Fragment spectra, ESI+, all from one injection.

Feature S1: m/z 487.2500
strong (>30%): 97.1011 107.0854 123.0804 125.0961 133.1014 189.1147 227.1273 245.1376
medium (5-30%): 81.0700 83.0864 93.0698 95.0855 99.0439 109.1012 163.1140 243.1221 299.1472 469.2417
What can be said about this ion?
Best ion formula, uncertain: C24H39O10+. It comes off at 246 s.

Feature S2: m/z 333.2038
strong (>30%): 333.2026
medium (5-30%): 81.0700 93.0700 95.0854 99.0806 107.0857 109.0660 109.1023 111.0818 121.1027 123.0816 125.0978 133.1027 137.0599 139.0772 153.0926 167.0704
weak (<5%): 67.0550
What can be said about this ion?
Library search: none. No formula scored well. Small ions: 109.1023 C8H13+, 109.0660 C7H9O+, 107.0857 C8H11+, 95.0854 C7H11+, 93.0700 C7H9+, 81.0700 C6H9+, 67.0550 C5H7+. It comes off at 247 s.

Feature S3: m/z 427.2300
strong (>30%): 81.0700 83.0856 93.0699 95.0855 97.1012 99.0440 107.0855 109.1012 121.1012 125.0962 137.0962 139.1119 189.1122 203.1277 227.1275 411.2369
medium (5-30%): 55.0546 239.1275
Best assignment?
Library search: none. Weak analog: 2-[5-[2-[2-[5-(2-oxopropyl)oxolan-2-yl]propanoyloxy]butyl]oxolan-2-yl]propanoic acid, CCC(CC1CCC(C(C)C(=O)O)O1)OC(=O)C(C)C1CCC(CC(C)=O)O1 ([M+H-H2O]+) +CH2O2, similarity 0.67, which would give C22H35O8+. Candidate ion formulas, none certain: C22H35O8+ (100% of fragment height). Small ions: 109.1012 C8H13+, 107.0855 C8H11+, 97.1012 C7H13+, 95.0855 C7H11+, 93.0699 C7H9+, 83.0856 C6H11+, 81.0700 C6H9+, 55.0546 C4H7+. It comes off at 245 s.

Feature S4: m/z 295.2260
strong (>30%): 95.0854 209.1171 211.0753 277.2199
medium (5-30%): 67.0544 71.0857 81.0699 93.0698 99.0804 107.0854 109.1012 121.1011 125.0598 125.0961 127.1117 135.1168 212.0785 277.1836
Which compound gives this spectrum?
Ion C18H31O3+, likely [M+H]+ of C18H30O3; structure open. It comes off at 252 s.

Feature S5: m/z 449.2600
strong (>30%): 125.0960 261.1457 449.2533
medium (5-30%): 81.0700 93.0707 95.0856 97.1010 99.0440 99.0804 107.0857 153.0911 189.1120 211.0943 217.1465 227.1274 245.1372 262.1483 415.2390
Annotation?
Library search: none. No formula scored well. Small ions: 107.0857 C8H11+, 97.1010 C7H13+, 95.0856 C7H11+, 93.0707 C7H9+, 81.0700 C6H9+. It comes off at 253 s.

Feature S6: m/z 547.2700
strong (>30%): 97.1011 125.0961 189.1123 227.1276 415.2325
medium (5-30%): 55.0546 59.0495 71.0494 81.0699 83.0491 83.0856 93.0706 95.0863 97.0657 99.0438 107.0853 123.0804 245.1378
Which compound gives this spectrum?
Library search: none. No formula scored well. Small ions: 107.0853 C8H11+, 97.1011 C7H13+, 95.0863 C7H11+, 93.0706 C7H9+, 83.0856 C6H11+, 81.0699 C6H9+, 59.0495 C3H7O+, 55.0546 C4H7+. It comes off at 252 s.

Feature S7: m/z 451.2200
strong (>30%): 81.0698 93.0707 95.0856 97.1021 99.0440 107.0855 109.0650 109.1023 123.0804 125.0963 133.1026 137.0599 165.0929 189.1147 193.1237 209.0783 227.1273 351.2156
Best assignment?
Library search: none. No formula scored well. Small ions: 109.1023 C8H13+, 107.0855 C8H11+, 97.1021 C7H13+, 95.0856 C7H11+, 93.0707 C7H9+, 81.0698 C6H9+. It comes off at 245 s.

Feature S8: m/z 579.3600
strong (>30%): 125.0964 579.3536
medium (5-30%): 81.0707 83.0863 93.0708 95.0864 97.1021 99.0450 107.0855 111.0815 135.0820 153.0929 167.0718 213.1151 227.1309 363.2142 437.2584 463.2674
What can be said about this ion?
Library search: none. No formula scored well. Small ions: 111.0815 C7H11O+, 107.0855 C8H11+, 99.0450 C5H7O2+, 97.1021 C7H13+, 95.0864 C7H11+, 93.0708 C7H9+, 83.0863 C6H11+, 81.0707 C6H9+. It comes off at 254 s.

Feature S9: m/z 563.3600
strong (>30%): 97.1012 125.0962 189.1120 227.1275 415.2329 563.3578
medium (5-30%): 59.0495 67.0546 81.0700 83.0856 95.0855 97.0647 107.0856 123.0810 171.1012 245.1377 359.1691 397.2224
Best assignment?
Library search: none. Candidate ion formulas, none certain: C32H51O8+ (100% of fragment height). Small ions: 107.0856 C8H11+, 97.1012 C7H13+, 95.0855 C7H11+, 83.0856 C6H11+, 81.0700 C6H9+, 67.0546 C5H7+, 59.0495 C3H7O+. It comes off at 254 s.

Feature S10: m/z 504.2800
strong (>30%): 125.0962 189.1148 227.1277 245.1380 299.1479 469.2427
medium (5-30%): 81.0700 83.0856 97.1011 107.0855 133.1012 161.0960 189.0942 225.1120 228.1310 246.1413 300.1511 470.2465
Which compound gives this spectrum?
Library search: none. No formula scored well. Losses from the precursor: H2O + NH3 to 469.2427. Small ions: 133.1012 C10H13+, 107.0855 C8H11+, 97.1011 C7H13+, 83.0856 C6H11+, 81.0700 C6H9+. It comes off at 244 s.

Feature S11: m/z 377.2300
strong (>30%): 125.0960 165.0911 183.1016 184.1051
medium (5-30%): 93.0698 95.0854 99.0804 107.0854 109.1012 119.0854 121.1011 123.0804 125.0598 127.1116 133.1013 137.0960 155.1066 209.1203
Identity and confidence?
Best ion formula, uncertain: C20H34NaO5+. A better scan would help confirm this. It comes off at 252 s.

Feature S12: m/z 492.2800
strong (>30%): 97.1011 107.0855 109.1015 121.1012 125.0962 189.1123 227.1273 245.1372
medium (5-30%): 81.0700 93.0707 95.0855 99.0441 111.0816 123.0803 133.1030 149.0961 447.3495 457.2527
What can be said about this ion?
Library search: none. No formula scored well. Small ions: 111.0816 C7H11O+, 109.1015 C8H13+, 107.0855 C8H11+, 97.1011 C7H13+, 95.0855 C7H11+, 93.0707 C7H9+, 81.0700 C6H9+. It comes off at 244 s.

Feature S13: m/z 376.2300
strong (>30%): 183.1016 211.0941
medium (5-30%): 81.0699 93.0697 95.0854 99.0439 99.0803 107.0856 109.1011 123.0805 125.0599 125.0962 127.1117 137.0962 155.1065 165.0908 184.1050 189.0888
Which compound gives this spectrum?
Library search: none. No formula scored well. Small ions: 109.1011 C8H13+, 107.0856 C8H11+, 95.0854 C7H11+, 93.0697 C7H9+, 81.0699 C6H9+. It comes off at 253 s.

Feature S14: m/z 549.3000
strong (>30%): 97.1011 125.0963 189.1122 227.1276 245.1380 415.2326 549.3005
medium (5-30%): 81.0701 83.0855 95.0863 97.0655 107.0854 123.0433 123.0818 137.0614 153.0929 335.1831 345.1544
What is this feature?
Best ion formula, uncertain: C28H46NaO9+. Another ion of the same compound would help confirm this. It comes off at 247 s.

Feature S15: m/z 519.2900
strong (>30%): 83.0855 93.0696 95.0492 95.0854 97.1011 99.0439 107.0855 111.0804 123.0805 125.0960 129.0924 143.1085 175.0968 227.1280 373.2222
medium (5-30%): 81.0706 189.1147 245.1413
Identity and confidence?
Fragments: 99.0439 C5H7O2+, 83.0855 C6H11+. Ion C27H44NaO8+, likely [M+Na]+ of C27H44O8; structure open. It comes off at 253 s.

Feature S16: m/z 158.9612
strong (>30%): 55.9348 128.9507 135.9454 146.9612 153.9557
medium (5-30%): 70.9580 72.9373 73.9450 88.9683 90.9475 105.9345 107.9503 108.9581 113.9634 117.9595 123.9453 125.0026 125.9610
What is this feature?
Likely inorganic or metal-containing ion. It comes off at 252 s.

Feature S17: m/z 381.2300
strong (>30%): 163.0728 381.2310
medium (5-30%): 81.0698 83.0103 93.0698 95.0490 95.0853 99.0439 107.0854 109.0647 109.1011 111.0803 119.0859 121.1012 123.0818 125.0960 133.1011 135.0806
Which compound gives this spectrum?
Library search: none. No formula scored well. Small ions: 133.1011 C10H13+, 119.0859 C9H11+, 109.1011 C8H13+, 107.0854 C8H11+, 95.0853 C7H11+, 93.0698 C7H9+, 81.0698 C6H9+. It comes off at 252 s.

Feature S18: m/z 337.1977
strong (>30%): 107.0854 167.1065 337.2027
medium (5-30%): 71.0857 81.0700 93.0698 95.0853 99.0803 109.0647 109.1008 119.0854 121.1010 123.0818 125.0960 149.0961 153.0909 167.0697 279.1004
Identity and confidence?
Best ion formula, uncertain: C19H29O5+. A better scan would help confirm this. It comes off at 253 s.

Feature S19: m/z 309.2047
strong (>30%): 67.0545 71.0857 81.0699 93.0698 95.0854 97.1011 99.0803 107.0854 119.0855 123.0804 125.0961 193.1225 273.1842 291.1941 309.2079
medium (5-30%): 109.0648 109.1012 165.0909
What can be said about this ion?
Tentatively the lipid FA 18:4;O2 (C18H28O4, [M+H]+). It comes off at 250 s.

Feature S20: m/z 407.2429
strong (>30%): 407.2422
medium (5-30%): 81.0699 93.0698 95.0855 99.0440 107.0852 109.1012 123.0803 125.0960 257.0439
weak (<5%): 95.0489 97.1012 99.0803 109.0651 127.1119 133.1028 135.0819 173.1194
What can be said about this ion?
Best ion formula, uncertain: C23H35O6+. Another ion of the same compound would help confirm this. It comes off at 251 s.

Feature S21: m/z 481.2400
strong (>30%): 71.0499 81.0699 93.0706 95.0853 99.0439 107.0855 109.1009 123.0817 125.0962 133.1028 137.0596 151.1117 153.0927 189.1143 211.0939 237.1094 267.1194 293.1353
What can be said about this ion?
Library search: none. No formula scored well. Small ions: 109.1009 C8H13+, 107.0855 C8H11+, 95.0853 C7H11+, 93.0706 C7H9+, 81.0699 C6H9+, 71.0499 C4H7O+. It comes off at 254 s.

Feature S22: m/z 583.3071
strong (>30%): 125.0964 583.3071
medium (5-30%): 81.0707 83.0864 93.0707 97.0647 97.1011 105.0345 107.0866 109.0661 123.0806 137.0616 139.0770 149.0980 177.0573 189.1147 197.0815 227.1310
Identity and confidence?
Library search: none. No formula scored well. Small ions: 107.0866 C8H11+, 97.1011 C7H13+, 93.0707 C7H9+, 83.0864 C6H11+, 81.0707 C6H9+. It comes off at 249 s.

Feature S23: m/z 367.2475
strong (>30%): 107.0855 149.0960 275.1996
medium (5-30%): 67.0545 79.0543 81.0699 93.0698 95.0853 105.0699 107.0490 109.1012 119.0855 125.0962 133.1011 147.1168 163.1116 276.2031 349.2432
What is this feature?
Tentatively the lipid MG 18:4;O (C21H34O5, [M+H]+). It comes off at 251 s.

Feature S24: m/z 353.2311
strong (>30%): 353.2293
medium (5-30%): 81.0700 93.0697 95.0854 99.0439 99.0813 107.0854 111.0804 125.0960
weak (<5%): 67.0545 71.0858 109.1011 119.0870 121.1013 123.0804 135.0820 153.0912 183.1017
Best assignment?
Ion C20H33O5+, likely [M+H]+ of C20H32O5; structure open. A better scan would help confirm this. It comes off at 251 s.

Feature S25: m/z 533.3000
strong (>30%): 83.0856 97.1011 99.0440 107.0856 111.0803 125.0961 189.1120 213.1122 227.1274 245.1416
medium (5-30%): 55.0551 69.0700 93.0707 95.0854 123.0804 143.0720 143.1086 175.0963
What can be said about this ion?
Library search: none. No formula scored well. Small ions: 107.0856 C8H11+, 97.1011 C7H13+, 95.0854 C7H11+, 93.0707 C7H9+, 83.0856 C6H11+, 69.0700 C5H9+, 55.0551 C4H7+. It comes off at 251 s.

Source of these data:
Source: Homo sapiens
MS platform: Q Exactive
Study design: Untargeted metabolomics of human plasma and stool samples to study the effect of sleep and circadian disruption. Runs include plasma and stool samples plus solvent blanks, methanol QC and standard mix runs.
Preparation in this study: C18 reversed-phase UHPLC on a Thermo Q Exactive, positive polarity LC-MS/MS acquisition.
Material: feces
Method: C18 RP-UHPLC, positive mode, Q Exactive
Study: ONR HumanStudy
